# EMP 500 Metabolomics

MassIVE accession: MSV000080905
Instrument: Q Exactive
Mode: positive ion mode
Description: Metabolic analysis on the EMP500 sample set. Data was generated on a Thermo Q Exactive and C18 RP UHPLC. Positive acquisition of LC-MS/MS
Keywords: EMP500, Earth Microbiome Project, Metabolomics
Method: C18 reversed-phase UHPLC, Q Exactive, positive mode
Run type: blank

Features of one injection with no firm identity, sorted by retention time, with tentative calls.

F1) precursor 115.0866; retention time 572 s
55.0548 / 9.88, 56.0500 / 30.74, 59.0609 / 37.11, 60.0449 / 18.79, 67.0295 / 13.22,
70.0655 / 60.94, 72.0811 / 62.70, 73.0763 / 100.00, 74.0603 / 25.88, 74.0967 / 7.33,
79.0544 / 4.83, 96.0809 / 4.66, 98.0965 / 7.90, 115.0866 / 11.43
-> Ion C5H11N2O+, likely [M+H]+ of C5H10N2O; structure open.
Peaks: 115.0866 precursor | 74.0603 C3H8NO+ (loss of C2H3N) | 73.0763 C3H9N2+ (loss of C2H2O) | 72.0811 C4H10N+ (loss of HNCO) | 70.0655 C4H8N+ (loss of CH3NO) | 67.0295 C3H3N2+ (loss of C2H8O) | 60.0449 C2H6NO+ (loss of C3H5N) | 59.0609 C2H7N2+ (loss of C3H4O) | 56.0500 C3H6N+ (loss of C2H5NO) | 55.0548 C4H7+ (loss of CH4N2O)
Possible structures for C5H10N2O [M+H]+ (probability): N-(1-aminopropylidene)acetamide, CCC(N)=NC(C)=O: 0.06 | N-ethanimidoyl-N-methylacetamide, CC(=N)N(C)C(C)=O: 0.05 | none of these: 0.89

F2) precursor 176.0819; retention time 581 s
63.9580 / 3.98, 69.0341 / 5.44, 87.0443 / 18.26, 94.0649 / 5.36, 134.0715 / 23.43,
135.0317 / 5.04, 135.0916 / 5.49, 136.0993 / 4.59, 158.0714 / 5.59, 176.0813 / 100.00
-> Ion C9H10N3O+, likely [M+H]+ of C9H9N3O; structure open.
Peaks: 176.0813 precursor | 158.0714 C9H8N3+ (loss of H2O) | 134.0715 C7H8N3+ (loss of C2H2O) | 94.0649 C6H8N+ (loss of C3H2N2O) | 69.0341 C4H5O+ (loss of C5H5N3)

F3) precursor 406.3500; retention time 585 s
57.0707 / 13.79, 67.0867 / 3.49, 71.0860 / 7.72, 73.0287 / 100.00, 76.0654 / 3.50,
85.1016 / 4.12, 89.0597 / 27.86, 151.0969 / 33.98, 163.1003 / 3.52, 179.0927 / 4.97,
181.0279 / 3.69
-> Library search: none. No confident formula. Small ions: 151.0969 C6H15O4+, 89.0597 C4H9O2+, 73.0287 C3H5O2+, 71.0860 C5H11+. Possible markers: 89.0597 (polyethylene glycol unit).

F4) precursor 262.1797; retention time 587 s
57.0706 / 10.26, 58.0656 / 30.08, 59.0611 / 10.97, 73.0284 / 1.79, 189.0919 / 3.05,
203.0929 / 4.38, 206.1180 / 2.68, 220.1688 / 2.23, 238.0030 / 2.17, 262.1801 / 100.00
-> Tentative composition C16H24NO2+. This scan alone may not settle the call.
Peaks: 262.1801 precursor | 220.1688 C14H22NO+ (loss of C2H2O) | 206.1180 C12H16NO2+ (loss of C4H8) | 189.0919 C12H13O2+ (loss of C4H11N) | 73.0284 C3H5O2+ (loss of C13H19N) | 58.0656 C3H8N+ | 57.0706 C4H9+

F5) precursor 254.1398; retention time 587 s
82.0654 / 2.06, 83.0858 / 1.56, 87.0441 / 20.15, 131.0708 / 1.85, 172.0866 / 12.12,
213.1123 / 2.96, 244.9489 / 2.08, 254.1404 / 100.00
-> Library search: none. No confident formula. Small ions: 172.0866 C10H10N3+, 87.0441 C4H7O2+, 83.0858 C6H11+, 82.0654 C5H8N+.

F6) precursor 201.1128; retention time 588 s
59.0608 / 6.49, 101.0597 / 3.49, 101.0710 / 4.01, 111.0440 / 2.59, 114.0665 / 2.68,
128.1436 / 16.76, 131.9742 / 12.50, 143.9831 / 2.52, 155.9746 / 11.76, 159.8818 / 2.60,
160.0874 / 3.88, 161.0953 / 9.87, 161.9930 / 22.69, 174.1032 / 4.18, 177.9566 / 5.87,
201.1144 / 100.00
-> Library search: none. No confident formula. Small ions: 160.0874 C9H10N3+, 111.0440 C6H7O2+, 101.0597 C5H9O2+, 59.0608 C2H7N2+.

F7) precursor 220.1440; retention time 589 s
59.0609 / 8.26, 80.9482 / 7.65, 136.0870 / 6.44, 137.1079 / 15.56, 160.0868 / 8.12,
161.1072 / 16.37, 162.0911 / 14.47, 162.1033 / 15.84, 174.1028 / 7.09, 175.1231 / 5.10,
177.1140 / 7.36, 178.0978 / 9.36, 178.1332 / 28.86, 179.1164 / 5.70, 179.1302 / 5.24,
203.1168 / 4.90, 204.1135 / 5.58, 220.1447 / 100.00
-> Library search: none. No confident formula. Losses from the precursor: C2H2O to 178.1332, C3H6 to 178.0978, CH3NO to 175.1231, C2H6O to 174.1028. Small ions: 174.1028 C10H12N3+, 162.0911 C10H12NO+, 161.1072 C10H13N2+, 160.0868 C9H10N3+, 136.0870 C7H10N3+.

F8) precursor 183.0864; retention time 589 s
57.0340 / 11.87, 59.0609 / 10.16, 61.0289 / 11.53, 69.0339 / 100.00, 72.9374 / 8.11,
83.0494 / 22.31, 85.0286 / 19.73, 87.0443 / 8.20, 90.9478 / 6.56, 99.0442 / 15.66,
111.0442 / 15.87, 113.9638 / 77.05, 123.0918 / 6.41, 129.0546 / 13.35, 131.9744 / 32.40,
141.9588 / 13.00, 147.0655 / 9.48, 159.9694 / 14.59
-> [M+H]+ of C6H14O6; a weak lead is Mannitol, OCC(O)C(O)C(O)C(O)CO or something close to it.
Peaks: 147.0655 C6H11O4+ (loss of 2 H2O) | 129.0546 C6H9O3+ (loss of 3 H2O) | 111.0442 C6H7O2+ (loss of H8O4) | 99.0442 C5H7O2+ (loss of CH8O4) | 87.0443 C4H7O2+ (loss of C2H8O4) | 85.0286 C4H5O2+ (loss of C2H10O4) | 83.0494 C5H7O+ (loss of CH8O5) | 69.0339 C4H5O+ (loss of C2H10O5) | 61.0289 C2H5O2+ (loss of C4H10O4) | 57.0340 C3H5O+ (loss of C3H10O5)
Possible structures for C6H14O6 [M+H]+ (probability): Mannitol, OCC(O)C(O)C(O)C(O)CO: 0.57 | none of these: 0.43
